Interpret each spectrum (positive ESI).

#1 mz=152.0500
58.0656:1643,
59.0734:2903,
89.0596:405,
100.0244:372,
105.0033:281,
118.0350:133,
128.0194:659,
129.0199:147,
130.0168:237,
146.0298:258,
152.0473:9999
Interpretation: Unknown. RT 1.7 min.

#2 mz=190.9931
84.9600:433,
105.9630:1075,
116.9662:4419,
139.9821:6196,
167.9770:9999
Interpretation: Likely inorganic or metal-containing ion. RT 1.7 min.

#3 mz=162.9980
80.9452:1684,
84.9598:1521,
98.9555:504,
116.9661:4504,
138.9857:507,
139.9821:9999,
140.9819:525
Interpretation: Likely inorganic or metal-containing ion. RT 1.8 min.

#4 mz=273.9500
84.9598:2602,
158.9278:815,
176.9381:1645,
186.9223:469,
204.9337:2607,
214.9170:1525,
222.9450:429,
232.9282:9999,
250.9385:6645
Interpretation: Likely inorganic or metal-containing ion. RT 1.8 min.

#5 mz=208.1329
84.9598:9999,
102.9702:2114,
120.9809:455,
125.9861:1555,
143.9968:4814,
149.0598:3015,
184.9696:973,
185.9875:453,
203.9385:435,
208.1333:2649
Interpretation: Best ion formula, uncertain: C12H18NO2+. Some main peaks are unassigned, so the spectrum may be mixed. RT 1.8 min.

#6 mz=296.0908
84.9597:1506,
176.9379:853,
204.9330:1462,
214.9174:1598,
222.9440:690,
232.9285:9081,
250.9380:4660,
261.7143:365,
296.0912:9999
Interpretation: Likely inorganic or metal-containing ion. RT 1.8 min.

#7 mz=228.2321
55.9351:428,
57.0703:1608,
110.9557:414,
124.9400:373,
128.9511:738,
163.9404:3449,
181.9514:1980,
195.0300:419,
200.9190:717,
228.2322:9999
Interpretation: Likely inorganic or metal-containing ion. RT 1.9 min.

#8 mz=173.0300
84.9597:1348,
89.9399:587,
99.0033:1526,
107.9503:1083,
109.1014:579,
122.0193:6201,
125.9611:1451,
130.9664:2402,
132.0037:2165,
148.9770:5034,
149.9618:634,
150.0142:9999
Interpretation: Likely inorganic or metal-containing ion. This scan alone may not settle the call. RT 1.9 min.

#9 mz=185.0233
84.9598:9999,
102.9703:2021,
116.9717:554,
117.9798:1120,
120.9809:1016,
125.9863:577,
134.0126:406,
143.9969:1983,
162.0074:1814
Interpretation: Likely calcium adduct ion: CaC5H9N2O3+. RT 1.9 min.

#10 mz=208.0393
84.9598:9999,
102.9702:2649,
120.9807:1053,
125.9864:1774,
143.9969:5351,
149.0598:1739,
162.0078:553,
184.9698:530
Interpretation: Likely calcium adduct ion: CaC7H10N3O2+. RT 2.1 min.

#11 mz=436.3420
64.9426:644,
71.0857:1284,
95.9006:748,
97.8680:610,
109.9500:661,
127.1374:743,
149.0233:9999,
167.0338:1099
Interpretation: Peaks explained: 167.0338 C8H7O4+, 149.0233 C8H5O3+, 71.0857 C5H11+. Likely formula C26H42O4 ([M+NH4]+, ion C26H46NO4+). Likely class: Benzene and substituted derivatives. RT 2.1 min.
Structure candidates for C26H42O4 [M+NH4]+, most likely first: Dinonyl phthalate, CCCCCCCCCOC(=O)c1ccccc1C(=O)OCCCCCCCCC 0.11; Octyl decyl phthalate, CCCCCCCCCCOC(=O)c1ccccc1C(=O)OCCCCCCCC 0.05; 1-O-heptyl 2-O-undecyl benzene-1,2-dicarboxylate, CCCCCCCCCCCOC(=O)c1ccccc1C(=O)OCCCCCCC 0.04; bis(2-ethylheptyl) benzene-1,2-dicarboxylate, CCCCCC(CC)COC(=O)c1ccccc1C(=O)OCC(CC)CCCCC 0.03; something else 0.77

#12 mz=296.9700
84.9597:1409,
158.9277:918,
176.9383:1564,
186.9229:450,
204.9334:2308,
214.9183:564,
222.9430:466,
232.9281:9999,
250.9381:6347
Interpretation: Likely inorganic or metal-containing ion. RT 2.1 min.

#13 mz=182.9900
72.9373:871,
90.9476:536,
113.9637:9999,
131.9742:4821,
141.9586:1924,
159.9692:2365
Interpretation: Likely inorganic or metal-containing ion. RT 2.2 min.

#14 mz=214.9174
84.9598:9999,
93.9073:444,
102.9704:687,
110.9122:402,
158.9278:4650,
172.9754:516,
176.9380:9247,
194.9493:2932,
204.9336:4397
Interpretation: Likely inorganic or metal-containing ion. RT 2.3 min.

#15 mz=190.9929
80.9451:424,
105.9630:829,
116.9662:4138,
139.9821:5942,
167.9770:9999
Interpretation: Likely inorganic or metal-containing ion. RT 2.3 min.

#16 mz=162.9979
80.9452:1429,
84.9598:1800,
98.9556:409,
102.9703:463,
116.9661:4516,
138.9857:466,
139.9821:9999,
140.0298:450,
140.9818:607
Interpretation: Likely inorganic or metal-containing ion. RT 2.3 min.

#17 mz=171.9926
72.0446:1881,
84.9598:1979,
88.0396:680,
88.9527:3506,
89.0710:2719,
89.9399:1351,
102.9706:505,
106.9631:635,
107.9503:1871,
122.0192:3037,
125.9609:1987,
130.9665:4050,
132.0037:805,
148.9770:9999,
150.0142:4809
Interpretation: No annotation. RT 2.3 min.

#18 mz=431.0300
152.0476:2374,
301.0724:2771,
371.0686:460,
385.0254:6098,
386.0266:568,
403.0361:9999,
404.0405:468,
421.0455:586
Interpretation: Tentative formulas, best first: C16H16ClN2O8S+ (67% of fragment height). Losses from the precursor: CO to 403.0361, CH2O2 to 385.0254. RT 2.3 min.

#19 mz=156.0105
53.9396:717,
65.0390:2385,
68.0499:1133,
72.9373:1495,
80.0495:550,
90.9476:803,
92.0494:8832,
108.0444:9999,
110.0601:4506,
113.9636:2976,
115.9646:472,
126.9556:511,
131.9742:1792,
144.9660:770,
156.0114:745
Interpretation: Fragments: 113.9636 C3NO2S+, 108.0444 C6H6NO+, 92.0494 C6H6N+, 65.0390 C5H5+. Likely formula C6H5NO2S ([M+H]+, ion C6H6NO2S+). RT 2.4 min.

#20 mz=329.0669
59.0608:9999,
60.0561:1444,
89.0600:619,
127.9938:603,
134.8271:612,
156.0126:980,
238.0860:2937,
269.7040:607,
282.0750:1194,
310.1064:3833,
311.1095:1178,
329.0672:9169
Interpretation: Tentatively Cc1cc(C)nc(NS(=O)(=O)c2ccc(NC=O)cc2)n1 (C13H14N4O3S, [M+Na]+). Likely class: Benzene and substituted derivatives. Another ion of the same compound would help confirm this. RT 2.4 min.

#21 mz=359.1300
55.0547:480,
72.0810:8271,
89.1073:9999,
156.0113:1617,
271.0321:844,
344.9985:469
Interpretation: No confident match or formula. RT 2.4 min.

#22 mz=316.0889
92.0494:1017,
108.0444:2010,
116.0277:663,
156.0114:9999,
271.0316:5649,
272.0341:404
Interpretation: Losses from the precursor: C2H7N to 271.0316. RT 2.4 min.

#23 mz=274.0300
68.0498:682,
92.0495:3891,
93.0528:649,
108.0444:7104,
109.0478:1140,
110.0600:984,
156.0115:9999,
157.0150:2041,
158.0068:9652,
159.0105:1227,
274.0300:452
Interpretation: Tentative formulas, best first: C11H13ClNO3S+ (70% of fragment height). RT 2.4 min.

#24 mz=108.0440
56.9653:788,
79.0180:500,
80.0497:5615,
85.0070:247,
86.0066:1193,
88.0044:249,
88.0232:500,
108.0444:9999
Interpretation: Fragment formulas: 80.0497 C5H6N+, 79.0180 C5H3O+. Likely formula C6H5NO ([M+H]+, ion C6H6NO+). RT 2.5 min.

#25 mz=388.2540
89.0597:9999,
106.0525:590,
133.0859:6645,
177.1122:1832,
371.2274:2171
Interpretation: Fragment formulas: 371.2274 C16H35O9+, 177.1122 C8H17O4+, 133.0859 C6H13O3+, 89.0597 C4H9O2+. Tentatively Octaethylene glycol, OCCOCCOCCOCCOCCOCCOCCOCCO (C16H34O9, [M+NH4]+). Likely class: Organooxygen compounds. RT 2.5 min.
Structure candidates for C16H34O9 [M+NH4]+, most likely first: Octaethylene glycol, OCCOCCOCCOCCOCCOCCOCCOCCO 0.52; something else 0.48

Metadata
Instrument: Q Exactive
Preparation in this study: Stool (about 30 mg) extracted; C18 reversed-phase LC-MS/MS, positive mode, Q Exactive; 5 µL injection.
Sample: run type: standard; material: standard mix; method: C18 reversed-phase, positive mode, Q Exactive
Data set: SEED - Hyperbaric
